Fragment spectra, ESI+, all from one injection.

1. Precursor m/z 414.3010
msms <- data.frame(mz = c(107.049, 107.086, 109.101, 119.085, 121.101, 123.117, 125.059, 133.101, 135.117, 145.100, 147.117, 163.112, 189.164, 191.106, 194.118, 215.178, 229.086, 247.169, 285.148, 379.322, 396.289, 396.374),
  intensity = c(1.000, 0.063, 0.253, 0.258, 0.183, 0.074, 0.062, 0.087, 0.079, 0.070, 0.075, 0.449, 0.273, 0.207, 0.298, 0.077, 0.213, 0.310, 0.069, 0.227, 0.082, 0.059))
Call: Low-mass fragments fit 163.112 C11H15O+, 147.117 C11H15+, 135.117 C10H15+, 133.101 C10H13+, 123.117 C9H15+, 119.085 C9H11+, 109.101 C8H13+, 107.049 C7H7O+. No formula scored well. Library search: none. Eluted at 401 s.

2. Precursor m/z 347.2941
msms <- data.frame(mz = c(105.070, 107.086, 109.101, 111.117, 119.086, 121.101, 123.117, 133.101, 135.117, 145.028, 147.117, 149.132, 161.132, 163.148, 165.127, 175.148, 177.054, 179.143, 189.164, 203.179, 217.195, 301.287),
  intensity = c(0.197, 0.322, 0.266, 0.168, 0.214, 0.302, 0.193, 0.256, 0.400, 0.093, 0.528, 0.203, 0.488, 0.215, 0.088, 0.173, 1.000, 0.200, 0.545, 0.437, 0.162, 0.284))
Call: Low-mass fragments fit 163.148 C12H19+, 161.132 C12H17+, 147.117 C11H15+, 135.117 C10H15+, 133.101 C10H13+, 119.086 C9H11+, 109.101 C8H13+, 107.086 C8H11+. No formula scored well. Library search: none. Eluted at 406 s.

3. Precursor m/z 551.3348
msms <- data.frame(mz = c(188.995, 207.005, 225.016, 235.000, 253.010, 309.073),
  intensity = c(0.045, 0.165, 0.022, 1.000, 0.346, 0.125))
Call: No formula scored well. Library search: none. Eluted at 404 s.

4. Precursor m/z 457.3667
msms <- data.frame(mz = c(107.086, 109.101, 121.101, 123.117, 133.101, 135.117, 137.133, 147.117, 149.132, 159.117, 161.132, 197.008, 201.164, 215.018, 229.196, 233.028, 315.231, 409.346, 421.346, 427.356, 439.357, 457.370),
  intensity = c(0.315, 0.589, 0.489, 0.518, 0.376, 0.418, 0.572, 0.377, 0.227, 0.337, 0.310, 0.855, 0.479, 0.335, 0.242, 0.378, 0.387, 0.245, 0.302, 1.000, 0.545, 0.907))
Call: Low-mass fragments fit 159.117 C12H15+, 147.117 C11H15+, 137.133 C10H17+, 135.117 C10H15+, 133.101 C10H13+, 123.117 C9H15+, 109.101 C8H13+, 107.086 C8H11+. No formula scored well. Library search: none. Eluted at 409 s.

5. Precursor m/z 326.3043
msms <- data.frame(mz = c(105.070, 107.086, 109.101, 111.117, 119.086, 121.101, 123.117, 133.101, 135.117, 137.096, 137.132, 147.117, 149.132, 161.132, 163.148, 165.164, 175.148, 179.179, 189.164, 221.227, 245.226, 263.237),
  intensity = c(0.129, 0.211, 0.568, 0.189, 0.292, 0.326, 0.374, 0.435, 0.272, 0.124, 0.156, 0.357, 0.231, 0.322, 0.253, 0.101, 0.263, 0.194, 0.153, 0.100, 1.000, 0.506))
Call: Low-mass fragments fit 165.164 C12H21+, 137.132 C10H17+, 123.117 C9H15+, 119.086 C9H11+, 111.117 C8H15+, 109.101 C8H13+, 107.086 C8H11+, 105.070 C8H9+. No formula scored well. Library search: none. Eluted at 400 s.

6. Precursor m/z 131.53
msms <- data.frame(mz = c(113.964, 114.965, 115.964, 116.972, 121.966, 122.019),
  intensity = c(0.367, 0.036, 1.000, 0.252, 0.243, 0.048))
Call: Reads as inorganic or metal-containing ion. Eluted at 403 s.

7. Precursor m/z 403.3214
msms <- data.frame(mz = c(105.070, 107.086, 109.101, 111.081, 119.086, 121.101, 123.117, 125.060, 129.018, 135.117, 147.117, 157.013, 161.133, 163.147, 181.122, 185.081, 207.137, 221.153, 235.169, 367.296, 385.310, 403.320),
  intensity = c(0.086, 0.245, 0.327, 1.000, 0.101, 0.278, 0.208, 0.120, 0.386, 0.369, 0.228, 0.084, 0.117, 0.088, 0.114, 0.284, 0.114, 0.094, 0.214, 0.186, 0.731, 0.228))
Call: Low-mass fragments fit 147.117 C11H15+, 135.117 C10H15+, 129.018 C5H5O4+, 125.060 C7H9O2+, 123.117 C9H15+, 111.081 C7H11O+, 109.101 C8H13+, 107.086 C8H11+. No formula scored well. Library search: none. Eluted at 407 s.

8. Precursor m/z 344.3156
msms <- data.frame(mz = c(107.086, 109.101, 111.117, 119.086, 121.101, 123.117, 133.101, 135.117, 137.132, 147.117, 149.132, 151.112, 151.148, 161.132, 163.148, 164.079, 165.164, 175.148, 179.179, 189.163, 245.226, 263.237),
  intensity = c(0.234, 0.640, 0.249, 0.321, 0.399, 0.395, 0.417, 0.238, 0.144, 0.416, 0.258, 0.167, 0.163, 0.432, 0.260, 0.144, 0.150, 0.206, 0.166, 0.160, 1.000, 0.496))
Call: Low-mass fragments fit 137.132 C10H17+, 135.117 C10H15+, 133.101 C10H13+, 123.117 C9H15+, 119.086 C9H11+, 111.117 C8H15+, 109.101 C8H13+, 107.086 C8H11+. No formula scored well. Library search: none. Eluted at 400 s.

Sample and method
The study covers: Homo sapiens, Felis catus
Instrument: qExactive
Run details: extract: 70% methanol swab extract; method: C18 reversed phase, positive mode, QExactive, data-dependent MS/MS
Study: Fermentation Festival Samples GNPS
